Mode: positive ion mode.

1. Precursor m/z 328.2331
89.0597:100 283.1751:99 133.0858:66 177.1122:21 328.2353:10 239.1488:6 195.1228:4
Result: Tentatively CCOCCOCCOCCOCCOCCOCCO (C14H30O7, [M+NH4]+). Likely class: Organooxygen compounds. Eluted at 103 s.
Candidates for C14H30O7 [M+NH4]+, with the chance of each: CCOCCOCCOCCOCCOCCOCCO (0.63); none of these (0.37)
Peak formulas, by exact mass: m/z 89.0597 C4H9O2+; m/z 133.0858 C6H13O3+; m/z 177.1122 C8H17O4+; m/z 195.1228 C8H19O5+; m/z 239.1488 C10H23O6+ loss of C4H11NO; m/z 283.1751 C12H27O7+ loss of C2H7N; m/z 328.2353 C14H34NO7+ precursor

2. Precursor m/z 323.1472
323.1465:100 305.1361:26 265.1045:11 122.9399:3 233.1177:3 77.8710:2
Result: Best ion formula, uncertain: C15H24NaO6+. This scan alone may not settle the call. Eluted at 104 s.
Peak formulas, by exact mass: m/z 233.1177 C14H17O3+ loss of CH7NaO3; m/z 265.1045 C12H18NaO5+ loss of C3H6O; m/z 305.1361 C15H22NaO5+ loss of H2O; m/z 323.1465 C15H24NaO6+ precursor

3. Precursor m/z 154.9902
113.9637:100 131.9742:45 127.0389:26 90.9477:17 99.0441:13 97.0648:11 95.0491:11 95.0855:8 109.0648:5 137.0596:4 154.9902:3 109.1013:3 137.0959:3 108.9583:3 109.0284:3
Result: Likely iron adduct ion: FeC4H7N2O+. Eluted at 105 s.

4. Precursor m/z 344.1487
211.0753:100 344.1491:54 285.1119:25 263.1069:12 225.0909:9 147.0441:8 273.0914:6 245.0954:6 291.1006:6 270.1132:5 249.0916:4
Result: Best ion formula, uncertain: C19H22NO5+. Eluted at 106 s.
Peak formulas, by exact mass: m/z 147.0441 C9H7O2+; m/z 211.0753 C14H11O2+; m/z 225.0909 C15H13O2+; m/z 245.0954 C18H13O+ loss of CH9NO4; m/z 263.1069 C18H15O2+ loss of CH7NO3; m/z 270.1132 C16H16NO3+ loss of C3H6O2; m/z 273.0914 C19H13O2+ loss of H9NO3; m/z 285.1119 C17H17O4+ loss of C2H5NO; m/z 291.1006 C19H15O3+ loss of 2 H2O + NH3; m/z 344.1491 C19H22NO5+ precursor

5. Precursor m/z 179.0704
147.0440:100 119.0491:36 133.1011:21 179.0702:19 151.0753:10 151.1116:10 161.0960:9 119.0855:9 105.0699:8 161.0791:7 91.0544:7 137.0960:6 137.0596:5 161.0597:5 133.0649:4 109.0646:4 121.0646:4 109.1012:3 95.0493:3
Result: Tentatively Methyl 4-hydroxycinnamate, COC(=O)C=Cc1ccc(O)cc1 or a related isomer (C10H10O3, [M+H]+). Eluted at 110 s.
Candidates for C10H10O3 [M+H]+, with the chance of each: Methyl 4-hydroxycinnamate, COC(=O)C=Cc1ccc(O)cc1 (0.34); Coniferyl aldehyde, COc1cc(C=CC=O)ccc1O (0.07); none of these (0.59)
Peak formulas, by exact mass: m/z 91.0544 C7H7+ loss of C3H4O3; m/z 105.0699 C8H9+ loss of C2H2O3; m/z 109.0646 C7H9O+ loss of C3H2O2; m/z 119.0491 C8H7O+ loss of C2H4O2; m/z 133.0649 C9H9O+ loss of CH2O2; m/z 137.0596 C8H9O2+ loss of C2H2O; m/z 147.0440 C9H7O2+ loss of CH4O; m/z 151.0753 C9H11O2+ loss of CO; m/z 161.0597 C10H9O2+ loss of H2O; m/z 179.0702 C10H11O3+ precursor

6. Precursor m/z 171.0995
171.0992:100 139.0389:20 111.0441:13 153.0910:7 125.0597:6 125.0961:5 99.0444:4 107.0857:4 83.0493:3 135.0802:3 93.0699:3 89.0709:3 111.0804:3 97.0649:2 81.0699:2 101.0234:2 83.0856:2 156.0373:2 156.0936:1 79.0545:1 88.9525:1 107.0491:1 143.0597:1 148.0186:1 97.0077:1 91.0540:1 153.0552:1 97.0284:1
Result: Fragments with one fitting formula: 125.0597 C7H9O2+, 111.0441 C6H7O2+, 99.0444 C5H7O2+, 97.0649 C6H9O+, 97.0284 C5H5O2+. No confident formula. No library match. Eluted at 111 s.

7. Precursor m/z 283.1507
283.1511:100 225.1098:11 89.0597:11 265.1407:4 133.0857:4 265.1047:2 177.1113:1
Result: Likely formula C13H24O5 ([M+Na]+, ion C13H24NaO5+). Eluted at 112 s.
Peak formulas, by exact mass: m/z 89.0597 C4H9O2+; m/z 133.0857 C6H13O3+; m/z 177.1113 C8H17O4+; m/z 225.1098 C10H18NaO4+ loss of C3H6O; m/z 265.1407 C13H22NaO4+ loss of H2O; m/z 283.1511 C13H24NaO5+ precursor

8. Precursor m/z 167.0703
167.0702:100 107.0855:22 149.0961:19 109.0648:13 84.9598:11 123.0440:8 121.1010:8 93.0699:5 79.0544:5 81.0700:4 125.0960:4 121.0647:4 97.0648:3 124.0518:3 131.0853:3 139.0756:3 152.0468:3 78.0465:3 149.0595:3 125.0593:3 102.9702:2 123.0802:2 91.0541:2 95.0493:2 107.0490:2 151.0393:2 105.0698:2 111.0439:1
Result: Likely formula C9H10O3 ([M+H]+, ion C9H11O3+). Eluted at 112 s.
Peak formulas, by exact mass: m/z 78.0465 C6H6+•; m/z 79.0544 C6H7+ loss of C3H4O3; m/z 81.0700 C6H9+ loss of C3H2O3; m/z 91.0541 C7H7+ loss of C2H4O3; m/z 93.0699 C7H9+ loss of C2H2O3; m/z 95.0493 C6H7O+ loss of C3H4O2; m/z 97.0648 C6H9O+ loss of C3H2O2; m/z 105.0698 C8H9+ loss of CH2O3; m/z 107.0490 C7H7O+ loss of C2H4O2; m/z 109.0648 C7H9O+ loss of C2H2O2; m/z 111.0439 C6H7O2+ loss of C3H4O; m/z 121.0647 C8H9O+ loss of CH2O2; m/z 123.0440 C7H7O2+ loss of C2H4O; m/z 123.0802 C8H11O+ loss of CO2; m/z 124.0518 C7H8O2+•; m/z 125.0593 C7H9O2+ loss of C2H2O; m/z 139.0756 C8H11O2+ loss of CO; m/z 149.0595 C9H9O2+ loss of H2O; m/z 151.0393 C8H7O3+ loss of CH4; m/z 152.0468 C8H8O3+•; m/z 167.0702 C9H11O3+ precursor

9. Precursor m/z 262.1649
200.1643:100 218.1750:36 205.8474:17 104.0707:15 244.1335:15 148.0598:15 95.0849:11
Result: Best ion formula, uncertain: C12H24NO5+. Eluted at 113 s.
Peak formulas, by exact mass: m/z 95.0849 C7H11+; m/z 104.0707 C4H10NO2+; m/z 148.0598 C5H10NO4+; m/z 200.1643 C11H22NO2+ loss of CH2O3; m/z 218.1750 C11H24NO3+ loss of CO2

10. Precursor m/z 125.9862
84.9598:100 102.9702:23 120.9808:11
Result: Likely calcium adduct ion: CaC3H4NO2+. Eluted at 113 s.

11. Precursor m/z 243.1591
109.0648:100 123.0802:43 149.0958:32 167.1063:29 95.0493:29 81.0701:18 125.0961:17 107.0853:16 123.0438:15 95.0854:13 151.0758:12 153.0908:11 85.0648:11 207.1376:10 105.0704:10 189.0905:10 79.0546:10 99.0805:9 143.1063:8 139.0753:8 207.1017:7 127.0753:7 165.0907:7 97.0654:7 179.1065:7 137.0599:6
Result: Likely formula C13H22O4 ([M+H]+, ion C13H23O4+). Eluted at 115 s.
Peak formulas, by exact mass: m/z 79.0546 C6H7+; m/z 81.0701 C6H9+; m/z 85.0648 C5H9O+; m/z 95.0493 C6H7O+; m/z 95.0854 C7H11+; m/z 97.0654 C6H9O+; m/z 99.0805 C6H11O+; m/z 105.0704 C8H9+; m/z 107.0853 C8H11+; m/z 109.0648 C7H9O+; m/z 123.0438 C7H7O2+; m/z 123.0802 C8H11O+; m/z 125.0961 C8H13O+; m/z 127.0753 C7H11O2+; m/z 139.0753 C8H11O2+; m/z 143.1063 C8H15O2+; m/z 149.0958 C10H13O+ loss of C3H10O3; m/z 153.0908 C9H13O2+ loss of C4H10O2; m/z 165.0907 C10H13O2+ loss of C3H10O2; m/z 167.1063 C10H15O2+ loss of C3H8O2; m/z 179.1065 C11H15O2+ loss of C2H8O2; m/z 207.1376 C13H19O2+ loss of 2 H2O

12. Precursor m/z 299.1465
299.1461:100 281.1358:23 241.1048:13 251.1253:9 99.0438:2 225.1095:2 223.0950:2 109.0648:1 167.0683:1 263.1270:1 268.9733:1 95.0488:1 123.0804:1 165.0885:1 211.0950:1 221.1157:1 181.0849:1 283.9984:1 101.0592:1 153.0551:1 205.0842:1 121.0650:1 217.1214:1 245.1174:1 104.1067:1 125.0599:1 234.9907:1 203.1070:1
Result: Likely formula C13H24O6 ([M+Na]+, ion C13H24NaO6+). Eluted at 116 s.
Peak formulas, by exact mass: m/z 95.0488 C6H7O+; m/z 99.0438 C5H7O2+; m/z 101.0592 C5H9O2+; m/z 109.0648 C7H9O+; m/z 121.0650 C8H9O+; m/z 123.0804 C8H11O+; m/z 153.0551 C8H9O3+; m/z 165.0885 C8H14NaO2+; m/z 167.0683 C7H12NaO3+; m/z 211.0950 C9H16NaO4+ loss of C4H8O2; m/z 221.1157 C11H18NaO3+ loss of C2H6O3; m/z 223.0950 C10H16NaO4+ loss of C3H8O2; m/z 225.1095 C10H18NaO4+ loss of C3H6O2; m/z 241.1048 C10H18NaO5+ loss of C3H6O; m/z 251.1253 C12H20NaO4+ loss of CH4O2; m/z 281.1358 C13H22NaO5+ loss of H2O; m/z 299.1461 C13H24NaO6+ precursor

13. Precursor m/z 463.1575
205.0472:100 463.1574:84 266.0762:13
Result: Tentatively COc1cc(C(O)C(CO)Oc2c(OC)cc(C(O)C(O)CO)cc2OC)ccc1O (C21H28O10, [M+Na]+). Eluted at 117 s.
Candidates for C21H28O10 [M+Na]+, with the chance of each: COc1cc(C(O)C(CO)Oc2c(OC)cc(C(O)C(O)CO)cc2OC)ccc1O (0.59); none of these (0.41)
Peak formulas, by exact mass: m/z 205.0472 C9H10NaO4+; m/z 266.0762 C11H15NaO6+•; m/z 463.1574 C21H28NaO10+ precursor

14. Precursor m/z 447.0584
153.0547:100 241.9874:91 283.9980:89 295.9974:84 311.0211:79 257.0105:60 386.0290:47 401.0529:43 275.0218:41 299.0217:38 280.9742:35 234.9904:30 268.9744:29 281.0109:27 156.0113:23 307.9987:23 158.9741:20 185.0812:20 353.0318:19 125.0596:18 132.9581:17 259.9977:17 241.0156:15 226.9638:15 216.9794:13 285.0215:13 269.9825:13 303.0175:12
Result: Mass differences fit CH2O2 to 401.0529. Fragments with one fitting formula: 153.0547 C8H9O3+, 125.0596 C7H9O2+. Tentative formulas, best first: C17H19O12S+, score 0.19. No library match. Eluted at 118 s.

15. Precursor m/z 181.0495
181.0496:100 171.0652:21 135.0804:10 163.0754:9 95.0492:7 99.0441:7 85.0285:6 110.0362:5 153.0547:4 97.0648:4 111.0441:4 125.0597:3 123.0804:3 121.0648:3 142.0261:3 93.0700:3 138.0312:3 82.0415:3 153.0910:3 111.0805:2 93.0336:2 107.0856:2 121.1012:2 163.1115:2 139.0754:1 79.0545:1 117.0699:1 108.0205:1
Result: Ion formula C9H9O4+; adduct and structure open. Eluted at 122 s.
Peak formulas, by exact mass: m/z 79.0545 C6H7+; m/z 85.0285 C4H5O2+ loss of C5H4O2; m/z 93.0336 C6H5O+ loss of C3H4O3; m/z 93.0700 C7H9+ loss of C2O4; m/z 95.0492 C6H7O+ loss of C3H2O3; m/z 97.0648 C6H9O+ loss of C3O3; m/z 99.0441 C5H7O2+ loss of C4H2O2; m/z 110.0362 C6H6O2+•; m/z 111.0441 C6H7O2+ loss of C3H2O2; m/z 125.0597 C7H9O2+ loss of C2O2; m/z 138.0312 C7H6O3+•; m/z 142.0261 C6H6O4+•; m/z 153.0547 C8H9O3+ loss of CO; m/z 181.0496 C9H9O4+ precursor

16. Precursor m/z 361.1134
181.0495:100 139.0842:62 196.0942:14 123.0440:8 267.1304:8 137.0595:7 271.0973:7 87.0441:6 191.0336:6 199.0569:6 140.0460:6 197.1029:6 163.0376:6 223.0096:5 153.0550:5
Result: Likely formula C15H20O10 ([M+H]+, ion C15H21O10+). Eluted at 122 s.
Candidates for C15H20O10 [M+H]+, with the chance of each: syringoylglucose, COc1cc(C(=O)C(=O)C(O)C(O)C(O)C(O)CO)cc(OC)c1O (0.30); COc1cc(C(=O)OCC2OC(O)C(O)C(O)C2O)cc(OC)c1O (0.10); COc1cc(C(=O)C2(O)OC(CO)C(O)C(O)C2O)cc(OC)c1O (0.04); Benzoic acid + 1O, 2MeO, O-Hex, COc1cc(C(=O)OC2OC(CO)C(O)C(O)C2O)cc(OC)c1O (0.04); COc1cc(C(=O)OC2C(O)OC(CO)C(O)C2O)cc(OC)c1O (0.04); none of these (0.48)
Peak formulas, by exact mass: m/z 87.0441 C4H7O2+; m/z 123.0440 C7H7O2+; m/z 137.0595 C8H9O2+; m/z 153.0550 C8H9O3+; m/z 181.0495 C9H9O4+; m/z 191.0336 C10H7O4+; m/z 197.1029 C7H17O6+

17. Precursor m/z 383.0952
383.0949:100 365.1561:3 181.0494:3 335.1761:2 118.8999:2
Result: Best ion formula, uncertain: C15H20NaO10+. This ion alone may not settle the call. Eluted at 123 s.

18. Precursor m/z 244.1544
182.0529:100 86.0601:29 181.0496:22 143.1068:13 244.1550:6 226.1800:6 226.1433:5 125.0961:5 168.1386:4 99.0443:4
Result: Best ion formula, uncertain: C12H22NO4+. This ion alone may not settle the call. Much of the strong signal is not assigned to this ion. Eluted at 124 s.

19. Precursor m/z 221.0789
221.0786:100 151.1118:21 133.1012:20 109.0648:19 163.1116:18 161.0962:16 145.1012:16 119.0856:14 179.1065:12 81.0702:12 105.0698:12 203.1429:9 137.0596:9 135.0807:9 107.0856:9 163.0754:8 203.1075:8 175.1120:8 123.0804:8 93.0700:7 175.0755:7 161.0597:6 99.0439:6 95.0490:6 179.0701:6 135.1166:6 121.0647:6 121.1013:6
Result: Likely formula C10H14O4 ([M+Na]+, ion C10H14NaO4+). Eluted at 125 s.
Peak formulas, by exact mass: m/z 81.0702 C6H9+; m/z 93.0700 C7H9+; m/z 95.0490 C6H7O+; m/z 99.0439 C5H7O2+; m/z 105.0698 C8H9+; m/z 107.0856 C8H11+; m/z 109.0648 C7H9O+; m/z 119.0856 C9H11+; m/z 121.0647 C8H9O+; m/z 123.0804 C8H11O+ loss of C2H3NaO3; m/z 135.0807 C9H11O+ loss of CH3NaO3; m/z 137.0596 C8H9O2+ loss of C2H5NaO2; m/z 161.0597 C10H9O2+ loss of H5NaO2; m/z 163.0754 C10H11O2+ loss of H3NaO2; m/z 179.0701 C10H11O3+ loss of H3NaO; m/z 221.0786 C10H14NaO4+ precursor

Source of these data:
Organism listed for the study: Homo sapiens
Instrument: Q Exactive
Study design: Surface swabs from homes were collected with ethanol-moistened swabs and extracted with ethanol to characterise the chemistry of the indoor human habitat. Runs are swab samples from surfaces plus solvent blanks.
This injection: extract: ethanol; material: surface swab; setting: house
Dataset: Homechem LCMS data
Repository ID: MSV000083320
